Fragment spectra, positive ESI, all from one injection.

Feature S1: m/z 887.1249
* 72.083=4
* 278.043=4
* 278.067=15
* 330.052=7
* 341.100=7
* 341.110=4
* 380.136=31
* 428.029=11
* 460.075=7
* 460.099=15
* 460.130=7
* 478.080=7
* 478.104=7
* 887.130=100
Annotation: Tentative composition C24H42N8O18P3S2+. It comes off at 8.1 min.
Possible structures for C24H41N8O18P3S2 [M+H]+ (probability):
  CC(C)(COP(=O)(O)OP(=O)(O)OCC1OC(n2cnc3c(N)ncnc32)C(O)C1OP(=O)(O)O)C(O)C(=O)NCCC(=O)NCCSSCC(N)C(=O)O 30%
  CC(C)(COP(=O)(O)OP(=O)(O)OCC1OC(n2cnc3c(N)ncnc32)C(O)C1OP(=O)(O)O)C(O)C(=O)NCCC(=O)NCCSC(=O)C(N)CSO 14%
  none of these 56%

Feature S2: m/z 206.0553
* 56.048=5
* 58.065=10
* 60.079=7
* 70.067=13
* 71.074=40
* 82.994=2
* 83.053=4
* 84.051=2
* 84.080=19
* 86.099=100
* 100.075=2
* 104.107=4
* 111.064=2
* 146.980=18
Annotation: The ion is C5H14NNaO4P+. This ion alone may not settle the call. Much of the strong signal is not assigned to this ion. It comes off at 8.3 min.

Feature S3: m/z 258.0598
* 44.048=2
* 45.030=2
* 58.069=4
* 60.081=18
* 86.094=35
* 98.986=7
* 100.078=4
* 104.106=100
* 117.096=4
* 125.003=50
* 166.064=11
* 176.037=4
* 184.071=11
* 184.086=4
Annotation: Fragments with one fitting formula: 60.081 C3H10N+. The spectrum may be mixed. It comes off at 8.1 min.

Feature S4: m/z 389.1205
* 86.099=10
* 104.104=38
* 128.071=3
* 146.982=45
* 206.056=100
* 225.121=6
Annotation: [2M+Na]+ of C5H14NO4P; best candidate, uncertain: Phosphocholine, C[N+](C)(C)CCOP(=O)([O-])O. Class: Organic phosphoric acids and derivatives. This ion alone may not settle the call. It comes off at 8.3 min.

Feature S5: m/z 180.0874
* 81.043=14
* 93.049=14
* 97.035=14
* 107.025=100 C5H3N2O+ (loss of C2H7N3)
* 109.050=14 C4H5N4+ (loss of C3H5NO)
* 110.036=18
* 110.070=30 C5H8N3+ (loss of C2H2N2O)
* 124.047=14
* 135.066=74 C6H7N4+ (loss of CH3NO)
* 138.066=18 C6H8N3O+ (loss of CH2N2)
* 151.056=23
* 152.054=30
* 163.064=33
* 165.066=18
Annotation: The ion is C7H10N5O+. A better scan would help confirm this. It comes off at 8.1 min.
Possible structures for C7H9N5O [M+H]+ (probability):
  7-deaza-7-aminomethyl-guanine, NCc1c[nH]c2[nH]c(N)nc(=O)c12 8%
  2-amino-7-methyl-7,8-dihydro-3H-pteridin-4-one, CC1C=Nc2c(nc(N)[nH]c2=O)N1 3%
  7-(Aminomethyl)-7-deazaguanine, N=c1nc(O)c2c([nH]1)N=CC2CN 3%
  none of these 86%

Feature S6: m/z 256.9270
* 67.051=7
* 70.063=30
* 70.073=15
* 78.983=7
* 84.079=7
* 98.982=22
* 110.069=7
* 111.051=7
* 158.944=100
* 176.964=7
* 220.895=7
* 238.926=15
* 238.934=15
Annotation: Likely inorganic or metal-containing ion. It comes off at 8.1 min.

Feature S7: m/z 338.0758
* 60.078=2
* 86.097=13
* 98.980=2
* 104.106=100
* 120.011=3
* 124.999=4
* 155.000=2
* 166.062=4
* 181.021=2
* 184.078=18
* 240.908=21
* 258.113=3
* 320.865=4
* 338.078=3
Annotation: Fragments with one fitting formula: 104.106 C5H14NO+, 86.097 C5H12N+. Possible markers: 104.106 (choline). The spectrum may be mixed. It comes off at 8.1 min.

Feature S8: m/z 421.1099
* 97.028=15 C5H5O2+
* 112.044=22
* 112.058=15
* 140.015=22
* 166.027=15
* 192.073=81
* 192.091=29
* 193.048=15
* 209.096=37
* 234.083=30
* 260.099=100
* 288.101=73
* 404.081=22 C10H25NNaO10P2+ (loss of NH3)
* 421.109=40 C10H28N2NaO10P2+ precursor
Annotation: Tentative composition C10H28N2NaO10P2+. This ion alone may not settle the call. It comes off at 8.1 min.

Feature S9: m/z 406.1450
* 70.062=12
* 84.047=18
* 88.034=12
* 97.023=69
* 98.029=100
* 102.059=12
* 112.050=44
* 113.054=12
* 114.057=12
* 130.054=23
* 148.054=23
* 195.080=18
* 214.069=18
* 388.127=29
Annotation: The ion is C15H24N3O10+. A better scan would help confirm this. Much of the strong signal is not assigned to this ion. The spectrum may be mixed. It comes off at 8.1 min.

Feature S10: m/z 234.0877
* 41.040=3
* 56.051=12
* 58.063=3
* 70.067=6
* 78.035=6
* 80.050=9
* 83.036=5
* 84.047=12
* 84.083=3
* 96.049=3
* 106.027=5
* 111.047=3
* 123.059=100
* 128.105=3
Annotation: Fragments with one fitting formula: 80.050 C5H6N+, 56.051 C3H6N+. It comes off at 8.2 min.

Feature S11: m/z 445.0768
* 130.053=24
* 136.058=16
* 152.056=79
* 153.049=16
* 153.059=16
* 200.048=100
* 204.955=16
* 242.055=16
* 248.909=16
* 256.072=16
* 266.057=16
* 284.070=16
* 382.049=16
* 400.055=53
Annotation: Precursor loses CH3NO to 400.055. It comes off at 8.1 min.

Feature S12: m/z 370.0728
* 58.068=13
* 84.044=34 C4H6NO+
* 84.082=74 C5H10N+
* 85.086=20
* 120.009=27
* 122.025=75
* 130.043=20 C4H8N3S+
* 151.988=100
* 186.028=20
* 241.035=43
* 241.044=20
* 241.153=27
* 242.153=59
* 249.048=27
Annotation: [M+H]+ of C11H19N3O7S2; best candidate, uncertain: NC(CCC(=O)NC(CSSCC(N)C(=O)O)C(=O)O)C(=O)O. A better scan would help confirm this. It comes off at 8.1 min.
Possible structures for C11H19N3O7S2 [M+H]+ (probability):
  NC(CCC(=O)NC(CSSCC(N)C(=O)O)C(=O)O)C(=O)O 53%
  none of these 47%

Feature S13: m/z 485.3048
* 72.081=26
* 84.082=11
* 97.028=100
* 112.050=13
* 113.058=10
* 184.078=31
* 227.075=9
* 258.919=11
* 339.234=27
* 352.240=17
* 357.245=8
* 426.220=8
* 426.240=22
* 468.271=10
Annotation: Fragments with one fitting formula: 84.082 C5H10N+, 72.081 C4H10N+. It comes off at 8.2 min.

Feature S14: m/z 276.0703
* 82.062=3
* 84.047=29
* 84.079=100 C5H10N+
* 85.029=3
* 98.982=6
* 102.050=6
* 118.921=6
* 129.102=9
* 130.048=14
* 130.086=44 C6H12NO2+
* 136.931=9
* 156.032=6
* 194.044=6 C9H8NO4+ (loss of CH6O4)
* 195.120=6
Annotation: Tentative composition C10H14NO8+. This spectrum alone may not be enough to confirm it. The spectrum may be mixed. It comes off at 8.1 min.

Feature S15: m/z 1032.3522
* 163.060=20 C6H11O5+
* 204.080=82 C15H10N+
* 222.099=100
* 325.107=55 C19H17O5+
* 366.144=29
* 384.141=64
* 487.146=25
* 546.191=25
* 690.248=25 C26H44NO20+
* 708.263=37
* 852.312=41
* 870.293=60
* 870.326=88
* 1014.385=84
Annotation: Ion C38H66NO31+, likely [M+H]+ of C38H65NO31; structure open. It comes off at 8.3 min.
Possible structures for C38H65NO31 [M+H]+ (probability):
  Man5GlcNAc-VI, CC(=O)NC1C(O)OC(CO)C(OC2OC(COC3OC(CO)C(O)C(O)C3O)C(O)C(OC3OC(CO)C(O)C(O)C3OC3OC(CO)C(O)C(O)C3OC3OC(CO)C(O)C(O)C3O)C2O)C1O 7%
  CC(=O)NC1C(O)OC(CO)C(OC2OC(COC3OC(COC4OC(CO)C(O)C(O)C4O)C(O)C(O)C3O)C(O)C(OC3OC(CO)C(O)C(O)C3OC3OC(CO)C(O)C(O)C3O)C2O)C1O 5%
  CC(=O)NC1C(O)OC(CO)C(OC2OC(COC3OC(COC4OC(CO)C(O)C(O)C4O)C(O)C(OC4OC(CO)C(O)C(O)C4O)C3O)C(O)C(O)C2O)C1OC1OC(CO)C(O)C(O)C1O 4%
  CC(=O)NC1C(O)OC(CO)C(OC2OC(COC3OC(CO)C(O)C(OC4OC(CO)C(O)C(O)C4O)C3OC3OC(CO)C(O)C(O)C3O)C(O)C(OC3OC(CO)C(O)C(O)C3O)C2O)C1O 3%
  none of these 81%

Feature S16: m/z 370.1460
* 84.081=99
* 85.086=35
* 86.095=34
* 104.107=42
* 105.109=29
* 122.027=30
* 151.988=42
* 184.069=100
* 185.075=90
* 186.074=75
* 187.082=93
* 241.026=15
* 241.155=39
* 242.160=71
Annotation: Fragments with one fitting formula: 104.107 C5H14NO+, 84.081 C5H10N+. Possible markers: 104.107 (choline), 84.081 (lysine or pipecolate immonium). It comes off at 8.3 min.

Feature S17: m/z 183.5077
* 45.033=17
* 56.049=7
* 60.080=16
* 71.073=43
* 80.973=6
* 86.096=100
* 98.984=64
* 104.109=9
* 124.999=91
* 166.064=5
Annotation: Unassigned. The spectrum may be mixed. It comes off at 8.3 min.

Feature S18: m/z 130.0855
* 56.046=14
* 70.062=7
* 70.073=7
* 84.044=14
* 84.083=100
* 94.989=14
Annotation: The ion is C6H12NO2+. A better scan would help confirm this. It comes off at 8.1 min.

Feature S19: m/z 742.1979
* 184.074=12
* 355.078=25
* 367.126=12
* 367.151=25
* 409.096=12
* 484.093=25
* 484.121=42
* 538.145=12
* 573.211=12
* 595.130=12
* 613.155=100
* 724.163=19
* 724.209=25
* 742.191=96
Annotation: Ranked ion formulas (unconfirmed): C35H36NO17+, score 0.25. Precursor loses C5H7NO3 to 613.155. It comes off at 8.3 min.

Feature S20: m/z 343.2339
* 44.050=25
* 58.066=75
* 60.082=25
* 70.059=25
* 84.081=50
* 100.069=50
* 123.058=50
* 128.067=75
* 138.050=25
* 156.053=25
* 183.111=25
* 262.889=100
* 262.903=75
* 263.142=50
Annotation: Fragments with one fitting formula: 84.081 C5H10N+, 60.082 C3H10N+, 58.066 C3H8N+, 44.050 C2H6N+. Possible markers: 84.081 (lysine or pipecolate immonium). The spectrum may be mixed. It comes off at 8.1 min.

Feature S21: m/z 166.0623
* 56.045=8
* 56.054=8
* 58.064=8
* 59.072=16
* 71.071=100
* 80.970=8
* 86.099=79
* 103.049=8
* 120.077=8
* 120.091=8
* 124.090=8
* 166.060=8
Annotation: The ion is C5H13NO3P+. This ion alone may not settle the call. It comes off at 8.3 min.

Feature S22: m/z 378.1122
* 84.043=29 C4H6NO+
* 88.041=44 C3H6NO2+
* 130.048=45
* 134.044=100 C4H8NO4+
* 168.038=26
* 181.059=18 C8H9N2O3+
* 189.047=23
* 189.059=18
* 199.069=18
* 214.032=18
* 228.057=18
* 231.057=18
* 245.079=23
* 249.068=23
Annotation: Tentative composition C13H20N3O10+. It comes off at 8.1 min.
Possible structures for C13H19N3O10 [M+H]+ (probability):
  Glu-Asp-Asp, NC(CCC(=O)O)C(=O)NC(CC(=O)O)C(=O)NC(CC(=O)O)C(=O)O 22%
  Asp-Glu-Asp, NC(CC(=O)O)C(=O)NC(CCC(=O)O)C(=O)NC(CC(=O)O)C(=O)O 4%
  NC(CCC(=O)NC(CC(=O)NC(CC(=O)O)C(=O)O)C(=O)O)C(=O)O (in silico) 3%
  none of these 71%

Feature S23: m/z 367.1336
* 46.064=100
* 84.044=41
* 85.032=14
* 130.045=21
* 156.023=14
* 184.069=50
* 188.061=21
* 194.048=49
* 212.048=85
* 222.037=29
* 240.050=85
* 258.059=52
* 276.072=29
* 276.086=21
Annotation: Precursor loses C3H9NO2 to 276.072. Fragments with one fitting formula: 84.044 C4H6NO+, 46.064 C2H8N+. Possible markers: 84.044 (glutamate or glutamine fragment). It comes off at 8.1 min.

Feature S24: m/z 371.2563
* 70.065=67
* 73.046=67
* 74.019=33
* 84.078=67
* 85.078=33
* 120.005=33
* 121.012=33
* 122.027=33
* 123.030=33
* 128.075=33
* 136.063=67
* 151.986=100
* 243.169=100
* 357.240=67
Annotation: Tentative composition C18H33N4O4+. The selected precursor is its M+2 isotope peak. The spectrum may be mixed. It comes off at 8.1 min.

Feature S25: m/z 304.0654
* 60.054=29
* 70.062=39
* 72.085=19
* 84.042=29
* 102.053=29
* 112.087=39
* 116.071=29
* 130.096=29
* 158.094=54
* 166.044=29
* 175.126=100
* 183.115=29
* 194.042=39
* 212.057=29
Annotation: The ion is C11H14NO9+. This ion alone may not settle the call. Much of the strong signal is not assigned to this ion. It comes off at 8.1 min.

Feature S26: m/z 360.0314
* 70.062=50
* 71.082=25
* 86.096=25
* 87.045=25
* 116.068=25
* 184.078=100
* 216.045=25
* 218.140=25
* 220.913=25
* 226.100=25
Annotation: The ion is C11H15KNO10+. This ion alone may not settle the call. Much of the strong signal is not assigned to this ion. It comes off at 8.1 min.

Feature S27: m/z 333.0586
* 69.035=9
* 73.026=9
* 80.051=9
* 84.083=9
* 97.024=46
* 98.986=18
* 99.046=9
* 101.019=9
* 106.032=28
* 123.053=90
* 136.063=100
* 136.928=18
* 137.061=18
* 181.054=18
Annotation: Fragments with one fitting formula: 80.051 C5H6N+, 69.035 C4H5O+. The spectrum may be mixed. It comes off at 8.1 min.

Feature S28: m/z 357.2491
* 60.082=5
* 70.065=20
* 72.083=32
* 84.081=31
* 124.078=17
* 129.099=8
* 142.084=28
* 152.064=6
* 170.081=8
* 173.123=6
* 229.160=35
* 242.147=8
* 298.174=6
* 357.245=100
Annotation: Fragments with one fitting formula: 84.081 C5H10N+, 70.065 C4H8N+, 60.082 C3H10N+. Possible markers: 84.081 (lysine or pipecolate immonium), 70.065 (proline immonium). It comes off at 8.1 min.

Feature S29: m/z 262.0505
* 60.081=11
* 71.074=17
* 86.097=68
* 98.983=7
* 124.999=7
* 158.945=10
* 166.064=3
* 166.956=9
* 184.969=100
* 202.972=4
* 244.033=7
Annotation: Fragments with one fitting formula: 86.097 C5H12N+, 60.081 C3H10N+. Possible markers: 86.097 (leucine or isoleucine immonium). It comes off at 8.2 min.

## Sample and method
Organism or sample type: Homo sapiens
Mass spectrometer: ABI Sciex 6600 TripleTOF
Strain: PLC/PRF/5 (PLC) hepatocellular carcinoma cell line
Genotype: wild type
Material: Cultured cells
Sample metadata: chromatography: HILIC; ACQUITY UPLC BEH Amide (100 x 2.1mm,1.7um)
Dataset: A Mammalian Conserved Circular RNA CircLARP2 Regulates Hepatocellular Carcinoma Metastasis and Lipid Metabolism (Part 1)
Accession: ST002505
